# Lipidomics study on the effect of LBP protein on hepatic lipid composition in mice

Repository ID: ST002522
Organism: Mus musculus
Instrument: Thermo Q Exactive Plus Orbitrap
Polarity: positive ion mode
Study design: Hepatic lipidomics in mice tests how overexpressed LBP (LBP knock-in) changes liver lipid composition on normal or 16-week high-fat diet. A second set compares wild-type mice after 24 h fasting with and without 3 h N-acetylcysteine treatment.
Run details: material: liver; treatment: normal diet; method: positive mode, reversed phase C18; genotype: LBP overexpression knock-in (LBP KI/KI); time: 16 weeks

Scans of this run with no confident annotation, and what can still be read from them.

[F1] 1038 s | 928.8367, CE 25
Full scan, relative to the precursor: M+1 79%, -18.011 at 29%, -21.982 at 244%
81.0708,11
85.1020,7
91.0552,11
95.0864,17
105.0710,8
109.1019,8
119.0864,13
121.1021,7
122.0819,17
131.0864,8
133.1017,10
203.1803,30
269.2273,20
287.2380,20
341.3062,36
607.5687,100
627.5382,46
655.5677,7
Best ion formula, uncertain: C59H110NO6+.

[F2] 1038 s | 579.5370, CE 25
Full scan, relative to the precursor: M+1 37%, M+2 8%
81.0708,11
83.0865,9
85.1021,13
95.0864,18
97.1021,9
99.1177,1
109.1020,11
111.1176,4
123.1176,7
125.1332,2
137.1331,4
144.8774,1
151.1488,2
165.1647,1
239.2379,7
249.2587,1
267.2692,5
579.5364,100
Ion C37H71O4+, likely [M+H-H2O]+ of C37H72O5; structure open. Likely class: Glycerolipids.
Peaks:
81.0708 C6H9+
83.0865 C6H11+
85.1021 C6H13+
95.0864 C7H11+
97.1021 C7H13+
99.1177 C7H15+
109.1020 C8H13+
111.1176 C8H15+
123.1176 C9H15+
125.1332 C9H17+
137.1331 C10H17+
151.1488 C11H19+
165.1647 C12H21+
579.5364 C37H71O4+ precursor

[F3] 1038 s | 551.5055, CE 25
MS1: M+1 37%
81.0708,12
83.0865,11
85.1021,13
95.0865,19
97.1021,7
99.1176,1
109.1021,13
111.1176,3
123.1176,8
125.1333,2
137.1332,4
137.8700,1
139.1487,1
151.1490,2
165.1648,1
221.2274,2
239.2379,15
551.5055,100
Composition C35H67O4+; not identified further. Likely class: Glycerolipids.
Peaks:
81.0708 C6H9+
83.0865 C6H11+
85.1021 C6H13+
95.0865 C7H11+
97.1021 C7H13+
99.1176 C7H15+
109.1021 C8H13+
111.1176 C8H15+
123.1176 C9H15+
125.1333 C9H17+
137.1332 C10H17+
151.1490 C11H19+
165.1648 C12H21+
221.2274 C16H29+
551.5055 C35H67O4+ precursor

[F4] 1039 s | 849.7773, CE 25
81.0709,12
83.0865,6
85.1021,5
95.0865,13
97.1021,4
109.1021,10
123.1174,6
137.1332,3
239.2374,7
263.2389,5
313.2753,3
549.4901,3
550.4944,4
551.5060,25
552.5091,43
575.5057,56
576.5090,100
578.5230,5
Composition C53H102NO6+; not identified further. The selected precursor is its M+1 isotope peak.

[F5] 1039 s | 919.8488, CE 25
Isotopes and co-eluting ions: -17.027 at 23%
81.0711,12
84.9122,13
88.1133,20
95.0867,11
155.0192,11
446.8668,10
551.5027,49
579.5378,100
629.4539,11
By mass alone: 95.0867 C7H11+, 88.1133 C5H14N+, 81.0711 C6H9+. No confident formula. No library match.

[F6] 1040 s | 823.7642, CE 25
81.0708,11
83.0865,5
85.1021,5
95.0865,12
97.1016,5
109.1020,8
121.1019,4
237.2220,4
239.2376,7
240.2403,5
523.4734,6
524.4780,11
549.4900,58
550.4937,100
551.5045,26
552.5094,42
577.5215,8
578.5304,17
Best ion formula, uncertain: C51H100NO6+. The selected precursor is its M+1 isotope peak.

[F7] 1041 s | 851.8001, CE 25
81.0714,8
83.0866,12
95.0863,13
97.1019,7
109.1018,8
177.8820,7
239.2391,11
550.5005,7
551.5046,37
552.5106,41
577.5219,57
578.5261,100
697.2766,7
By mass alone: 109.1018 C8H13+, 97.1019 C7H13+, 95.0863 C7H11+, 83.0866 C6H11+. No confident formula. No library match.

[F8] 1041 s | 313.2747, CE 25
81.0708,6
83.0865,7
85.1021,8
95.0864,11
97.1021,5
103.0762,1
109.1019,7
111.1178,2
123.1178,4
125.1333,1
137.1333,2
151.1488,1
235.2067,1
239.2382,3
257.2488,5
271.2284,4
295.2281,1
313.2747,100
Probably MG 16:0, C19H38O4, as [M+H-H2O]+.
Peaks:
81.0708 C6H9+
83.0865 C6H11+
85.1021 C6H13+
95.0864 C7H11+
97.1021 C7H13+
103.0762 C5H11O2+
109.1019 C8H13+
111.1178 C8H15+
123.1178 C9H15+
125.1333 C9H17+
137.1333 C10H17+
151.1488 C11H19+
235.2067 C16H27O+ (C3H10O2 lost)
239.2382 C16H31O+ (C3H6O2 lost)
257.2488 C16H33O2+ (C3H4O lost)
271.2284 C16H31O3+ (C3H6 lost)
313.2747 C19H37O3+ precursor

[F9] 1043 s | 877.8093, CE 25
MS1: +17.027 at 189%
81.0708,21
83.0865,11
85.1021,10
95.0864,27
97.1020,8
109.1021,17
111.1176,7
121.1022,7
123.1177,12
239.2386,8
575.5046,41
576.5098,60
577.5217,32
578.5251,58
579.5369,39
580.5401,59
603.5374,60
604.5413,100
Composition C55H106NO6+; not identified further. The selected precursor is its M+1 isotope peak.

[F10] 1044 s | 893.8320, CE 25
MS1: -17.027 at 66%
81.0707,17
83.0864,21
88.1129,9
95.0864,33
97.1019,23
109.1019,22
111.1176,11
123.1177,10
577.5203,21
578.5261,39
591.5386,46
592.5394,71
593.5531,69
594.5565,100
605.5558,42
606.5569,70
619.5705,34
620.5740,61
Composition C55H109N2O6+; not identified further. Another ion of the same compound would help confirm this.

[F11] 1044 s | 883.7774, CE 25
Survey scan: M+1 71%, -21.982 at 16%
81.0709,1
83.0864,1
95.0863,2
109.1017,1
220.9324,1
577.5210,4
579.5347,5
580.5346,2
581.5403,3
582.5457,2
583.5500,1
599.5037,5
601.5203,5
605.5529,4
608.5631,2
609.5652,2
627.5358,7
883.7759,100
Ion C55H104NaO6+, likely [M+Na]+ of C55H104O6; structure open. Likely class: Glycerolipids.
Peaks:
81.0709 C6H9+
83.0864 C6H11+
95.0863 C7H11+
109.1017 C8H13+
577.5210 C35H70NaO4+
601.5203 C37H70NaO4+
605.5529 C37H74NaO4+
609.5652 C40H74NaO2+
627.5358 C39H72NaO4+
883.7759 C55H104NaO6+ precursor

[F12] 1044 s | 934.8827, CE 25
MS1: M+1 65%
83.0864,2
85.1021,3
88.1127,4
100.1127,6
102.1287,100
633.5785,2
Composition C59H116NO6+; not identified further. Likely class: Glycerolipids. A better scan would help confirm this.

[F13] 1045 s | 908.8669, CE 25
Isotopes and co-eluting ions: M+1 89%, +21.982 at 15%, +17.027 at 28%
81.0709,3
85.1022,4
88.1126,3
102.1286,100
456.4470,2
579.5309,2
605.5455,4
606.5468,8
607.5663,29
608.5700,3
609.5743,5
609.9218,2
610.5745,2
Best ion formula, uncertain: C57H114NO6+. A better scan would help confirm this.
Peaks:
85.1022 C6H13+

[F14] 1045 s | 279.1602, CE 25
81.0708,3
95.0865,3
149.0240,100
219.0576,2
Ion C16H23O4+, likely [M+H]+ of C16H22O4; structure open. Likely class: Benzene and substituted derivatives.
Chance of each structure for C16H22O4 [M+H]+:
0.30 Dibutyl phthalate, CCCCOC(=O)c1ccccc1C(=O)OCCCC
0.07 Diisobutyl phthalate, CC(C)COC(=O)c1ccccc1C(=O)OCC(C)C
0.05 MEHP, CCCCC(CC)COC(=O)c1ccccc1C(=O)O
0.58 none of these
Peaks:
149.0240 C8H5O3+

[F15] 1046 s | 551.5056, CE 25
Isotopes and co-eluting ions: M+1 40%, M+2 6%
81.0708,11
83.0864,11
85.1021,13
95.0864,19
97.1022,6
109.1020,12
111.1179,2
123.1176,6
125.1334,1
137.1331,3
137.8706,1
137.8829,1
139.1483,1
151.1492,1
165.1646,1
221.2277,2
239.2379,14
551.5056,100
Composition C35H67O4+; not identified further. Likely class: Glycerolipids.
Peaks:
81.0708 C6H9+
83.0864 C6H11+
85.1021 C6H13+
95.0864 C7H11+
97.1022 C7H13+
109.1020 C8H13+
111.1179 C8H15+
123.1176 C9H15+
125.1334 C9H17+
137.1331 C10H17+
151.1492 C11H19+
165.1646 C12H21+
221.2277 C16H29+
551.5056 C35H67O4+ precursor

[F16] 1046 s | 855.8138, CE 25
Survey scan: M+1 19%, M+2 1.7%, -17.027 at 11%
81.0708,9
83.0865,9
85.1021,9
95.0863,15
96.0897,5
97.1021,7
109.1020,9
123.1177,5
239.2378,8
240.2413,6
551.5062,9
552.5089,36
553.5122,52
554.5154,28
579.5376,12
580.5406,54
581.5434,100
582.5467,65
Best ion formula, uncertain: C52H107N2O6+. Another ion of the same compound would help confirm this.

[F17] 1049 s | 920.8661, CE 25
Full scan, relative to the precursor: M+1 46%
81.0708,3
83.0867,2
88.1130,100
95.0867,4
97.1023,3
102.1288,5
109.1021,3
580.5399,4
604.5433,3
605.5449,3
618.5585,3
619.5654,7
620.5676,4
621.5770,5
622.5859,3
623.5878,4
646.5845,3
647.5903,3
Best ion formula, uncertain: C58H114NO6+.
Peaks:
620.5676 C39H74NO4+

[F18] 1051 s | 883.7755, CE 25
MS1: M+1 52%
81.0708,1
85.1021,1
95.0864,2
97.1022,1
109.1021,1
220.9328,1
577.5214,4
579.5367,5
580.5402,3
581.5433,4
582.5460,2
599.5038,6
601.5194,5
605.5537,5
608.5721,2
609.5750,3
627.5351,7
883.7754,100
Composition C55H104NaO6+; not identified further.

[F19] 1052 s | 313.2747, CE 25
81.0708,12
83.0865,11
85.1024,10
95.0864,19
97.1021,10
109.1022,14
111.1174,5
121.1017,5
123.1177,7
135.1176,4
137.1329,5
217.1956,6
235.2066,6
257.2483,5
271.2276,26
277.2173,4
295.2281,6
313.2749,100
Composition C19H37O3+; not identified further. Possibly formed in the source.
Peaks:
81.0708 C6H9+
83.0865 C6H11+
85.1024 C6H13+
95.0864 C7H11+
97.1021 C7H13+
109.1022 C8H13+
111.1174 C8H15+
121.1017 C9H13+
123.1177 C9H15+
135.1176 C10H15+
137.1329 C10H17+
313.2749 C19H37O3+ precursor

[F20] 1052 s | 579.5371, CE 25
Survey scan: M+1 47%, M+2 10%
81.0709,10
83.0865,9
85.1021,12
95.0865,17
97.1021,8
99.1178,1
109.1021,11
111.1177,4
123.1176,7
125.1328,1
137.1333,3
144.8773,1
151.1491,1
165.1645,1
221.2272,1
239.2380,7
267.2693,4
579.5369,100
Ion C37H71O4+, likely [M+H-H2O]+ of C37H72O5; structure open. Likely class: Glycerolipids.
Peaks:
81.0709 C6H9+
83.0865 C6H11+
85.1021 C6H13+
95.0865 C7H11+
97.1021 C7H13+
99.1178 C7H15+
109.1021 C8H13+
111.1177 C8H15+
123.1176 C9H15+
125.1328 C9H17+
137.1333 C10H17+
151.1491 C11H19+
165.1645 C12H21+
579.5369 C37H71O4+ precursor

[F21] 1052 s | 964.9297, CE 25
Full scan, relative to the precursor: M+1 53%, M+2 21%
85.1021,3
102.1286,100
Best ion formula, uncertain: C61H122NO6+. A better scan would help confirm this.

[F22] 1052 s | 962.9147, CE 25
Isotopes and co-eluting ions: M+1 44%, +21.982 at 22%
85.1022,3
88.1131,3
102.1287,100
Best ion formula, uncertain: C61H120NO6+.

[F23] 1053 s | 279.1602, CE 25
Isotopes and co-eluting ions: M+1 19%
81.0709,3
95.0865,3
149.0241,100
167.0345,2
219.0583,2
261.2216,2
Ion C16H23O4+, likely [M+H]+ of C16H22O4; structure open. Likely class: Benzene and substituted derivatives.
Chance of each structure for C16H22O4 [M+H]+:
0.30 Dibutyl phthalate, CCCCOC(=O)c1ccccc1C(=O)OCCCC
0.07 Diisobutyl phthalate, CC(C)COC(=O)c1ccccc1C(=O)OCC(C)C
0.05 MEHP, CCCCC(CC)COC(=O)c1ccccc1C(=O)O
0.58 none of these
Peaks:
149.0241 C8H5O3+

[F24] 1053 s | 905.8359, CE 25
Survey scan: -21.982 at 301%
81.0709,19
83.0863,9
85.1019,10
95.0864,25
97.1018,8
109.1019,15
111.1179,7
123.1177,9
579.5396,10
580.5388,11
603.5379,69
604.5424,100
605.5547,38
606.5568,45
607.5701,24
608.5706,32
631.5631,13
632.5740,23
Composition C57H110NO6+; not identified further. The selected precursor is its M+1 isotope peak.

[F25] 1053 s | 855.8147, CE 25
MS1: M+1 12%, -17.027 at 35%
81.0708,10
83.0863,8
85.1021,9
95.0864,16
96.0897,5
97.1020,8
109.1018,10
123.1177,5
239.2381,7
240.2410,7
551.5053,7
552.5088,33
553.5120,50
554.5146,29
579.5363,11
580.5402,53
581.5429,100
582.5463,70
By mass alone: 109.1018 C8H13+, 97.1020 C7H13+, 95.0864 C7H11+, 85.1021 C6H13+, 83.0863 C6H11+, 81.0708 C6H9+. No confident formula. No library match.
